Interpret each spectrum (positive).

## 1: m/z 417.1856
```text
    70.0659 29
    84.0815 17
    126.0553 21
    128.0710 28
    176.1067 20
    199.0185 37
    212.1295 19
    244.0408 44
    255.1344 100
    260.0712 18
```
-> Neutral losses: C6H10O5 to 255.1344. Small ions: 128.0710 C6H10NO2+, 126.0553 C6H8NO2+, 84.0815 C5H10N+, 70.0659 C4H8N+. Possible markers: 84.0815 (lysine or pipecolate immonium), 70.0659 (proline immonium). Retention time: 167 s.

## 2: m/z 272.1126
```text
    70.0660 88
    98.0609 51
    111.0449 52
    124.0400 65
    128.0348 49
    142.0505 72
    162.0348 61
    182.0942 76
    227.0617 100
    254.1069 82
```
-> Small ions: 142.0505 C6H8NO3+, 128.0348 C5H6NO3+, 124.0400 C6H6NO2+, 111.0449 C6H7O2+, 98.0609 C5H8NO+, 70.0660 C4H8N+. Possible markers: 70.0660 (proline immonium). Retention time: 167 s.

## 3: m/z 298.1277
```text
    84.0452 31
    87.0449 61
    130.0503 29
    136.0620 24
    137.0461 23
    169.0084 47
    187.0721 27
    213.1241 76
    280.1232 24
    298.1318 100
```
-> Small ions: 137.0461 C5H5N4O+, 130.0503 C5H8NO3+, 87.0449 C4H7O2+, 84.0452 C4H6NO+. Possible markers: 84.0452 (glutamate or glutamine fragment). Retention time: 168 s.

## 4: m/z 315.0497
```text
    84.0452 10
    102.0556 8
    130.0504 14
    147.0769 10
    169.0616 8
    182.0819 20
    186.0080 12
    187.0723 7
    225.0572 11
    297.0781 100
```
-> Reads as metal adduct ion. Estimated probability 0.54. Retention time: 168 s.

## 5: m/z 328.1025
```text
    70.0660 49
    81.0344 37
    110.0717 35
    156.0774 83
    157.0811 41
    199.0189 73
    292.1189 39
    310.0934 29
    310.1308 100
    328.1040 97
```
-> Ion formula probably C14H18NO8+. This spectrum alone may not be enough to confirm it. Retention time: 168 s.

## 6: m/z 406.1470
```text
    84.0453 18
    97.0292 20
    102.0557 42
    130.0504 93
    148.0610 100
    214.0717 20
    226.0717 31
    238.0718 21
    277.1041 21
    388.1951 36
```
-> Ion C15H24N3O10+, likely [M+H]+ of C15H23N3O10; structure open. Likely class: Carboxylic acids and derivatives. Estimated probability 0.90. Retention time: 168 s.
Peak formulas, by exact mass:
277.1041 C10H17N2O7+
238.0718 C11H12NO5+
226.0717 C10H12NO5+
214.0717 C9H12NO5+
148.0610 C5H10NO4+
130.0504 C5H8NO3+
102.0557 C4H8NO2+
97.0292 C5H5O2+
84.0453 C4H6NO+
Ranked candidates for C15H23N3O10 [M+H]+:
H-gamma-Glu-gamma-Glu-Glu-OH, NC(CCC(=O)NC(CCC(=O)NC(CCC(=O)O)C(=O)O)C(=O)O)C(=O)O 0.55
H-Glu-Glu-Glu-OH, NC(CCC(=O)O)C(=O)NC(CCC(=O)O)C(=O)NC(CCC(=O)O)C(=O)O 0.06
NC(CCC(=O)NC(CCC(=O)O)C(=O)NC(CCC(=O)O)C(=O)O)C(=O)O 0.05
NC(CCC(=O)O)C(=O)NC(CCC(=O)NC(CCC(=O)O)C(=O)O)C(=O)O 0.03
not listed 0.31

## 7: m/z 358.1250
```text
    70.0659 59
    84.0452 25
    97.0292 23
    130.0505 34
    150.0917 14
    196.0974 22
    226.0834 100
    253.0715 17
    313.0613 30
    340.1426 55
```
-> Neutral losses: C5H8O4 to 226.0834. Small ions: 150.0917 C9H12NO+, 130.0505 C5H8NO3+, 97.0292 C5H5O2+, 84.0452 C4H6NO+, 70.0659 C4H8N+. Possible markers: 84.0452 (glutamate or glutamine fragment), 70.0659 (proline immonium). Retention time: 169 s.

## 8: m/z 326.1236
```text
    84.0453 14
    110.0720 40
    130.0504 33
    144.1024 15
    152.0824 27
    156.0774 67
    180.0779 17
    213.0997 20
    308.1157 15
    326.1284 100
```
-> Neutral losses: H2O to 308.1157. Small ions: 156.0774 C6H10N3O2+, 152.0824 C7H10N3O+, 144.1024 C7H14NO2+, 130.0504 C5H8NO3+, 110.0720 C5H8N3+, 84.0453 C4H6NO+. Possible markers: 110.0720 (histidine immonium), 84.0453 (glutamate or glutamine fragment). Retention time: 169 s.

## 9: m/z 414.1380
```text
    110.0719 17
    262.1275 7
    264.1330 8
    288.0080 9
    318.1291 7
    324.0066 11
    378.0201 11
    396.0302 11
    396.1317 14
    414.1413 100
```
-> Small ions: 110.0719 C5H8N3+. Possible markers: 110.0719 (histidine immonium). Retention time: 169 s.

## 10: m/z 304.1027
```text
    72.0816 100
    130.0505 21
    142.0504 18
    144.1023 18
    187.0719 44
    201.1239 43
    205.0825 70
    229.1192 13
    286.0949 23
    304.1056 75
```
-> Neutral losses: C6H10O5 to 142.0504. Small ions: 144.1023 C7H14NO2+, 142.0504 C6H8NO3+, 130.0505 C5H8NO3+, 72.0816 C4H10N+. Retention time: 169 s.

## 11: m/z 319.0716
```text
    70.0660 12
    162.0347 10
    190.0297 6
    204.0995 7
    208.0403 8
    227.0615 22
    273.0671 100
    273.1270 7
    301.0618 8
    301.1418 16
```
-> Neutral losses: CH2O2 to 273.0671. Small ions: 70.0660 C4H8N+. Candidate ion formulas, none certain: C18H11N2O4+ (score 0.85, explains 64%). If right, neutral C18H10N2O4, [M+H]+. Retention time: 169 s.

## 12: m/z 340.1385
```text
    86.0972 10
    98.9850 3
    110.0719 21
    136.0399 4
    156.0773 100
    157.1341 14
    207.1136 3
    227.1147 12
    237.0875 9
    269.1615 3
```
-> Small ions: 157.1341 C8H17N2O+, 156.0773 C6H10N3O2+, 110.0719 C5H8N3+, 86.0972 C5H12N+. Possible markers: 110.0719 (histidine immonium). Retention time: 170 s.

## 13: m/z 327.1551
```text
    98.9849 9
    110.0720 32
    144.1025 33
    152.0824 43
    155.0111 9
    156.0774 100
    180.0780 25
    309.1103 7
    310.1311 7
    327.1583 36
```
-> Ion formula probably C15H23N2O6+. Another ion of the same compound would help confirm this. Retention time: 170 s.

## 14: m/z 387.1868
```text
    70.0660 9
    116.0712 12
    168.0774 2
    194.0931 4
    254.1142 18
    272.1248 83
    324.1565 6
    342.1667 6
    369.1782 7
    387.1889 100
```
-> Ion C16H27N4O7+, likely [M+H]+ of C16H26N4O7; structure open. Likely class: Carboxylic acids and derivatives. Estimated probability 0.88. Retention time: 170 s.
Peak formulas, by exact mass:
387.1889 C16H27N4O7+ precursor
369.1782 C16H25N4O6+ loss of H2O
342.1667 C15H24N3O6+ loss of CH3NO
324.1565 C15H22N3O5+ loss of CH5NO2
272.1248 C11H18N3O5+
254.1142 C11H16N3O4+
194.0931 C9H12N3O2+
116.0712 C5H10NO2+
70.0660 C4H8N+

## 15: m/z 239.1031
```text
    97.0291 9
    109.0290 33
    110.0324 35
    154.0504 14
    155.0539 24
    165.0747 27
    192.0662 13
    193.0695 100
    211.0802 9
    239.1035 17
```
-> Ion formula probably C11H15N2O4+. Retention time: 170 s.

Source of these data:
Source given for the study: cereal vinegar sediment (food)
Acquired on: Q Exactive HF-X
Study design: Untargeted LC-MS/MS profiling of the metabolite composition of cereal vinegar sediment, a precipitate from traditional grain vinegar. Runs are replicate extracts of the same sediment in positive mode; the hepatoprotective mouse study is not part of these runs.
Preparation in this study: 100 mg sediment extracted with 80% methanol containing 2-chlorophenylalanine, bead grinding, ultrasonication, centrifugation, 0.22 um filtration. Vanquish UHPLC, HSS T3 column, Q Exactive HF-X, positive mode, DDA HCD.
Run details: extract: 80% methanol; material: cereal vinegar sediment; method: positive mode, HSS T3, Q Exactive HF-X
Dataset: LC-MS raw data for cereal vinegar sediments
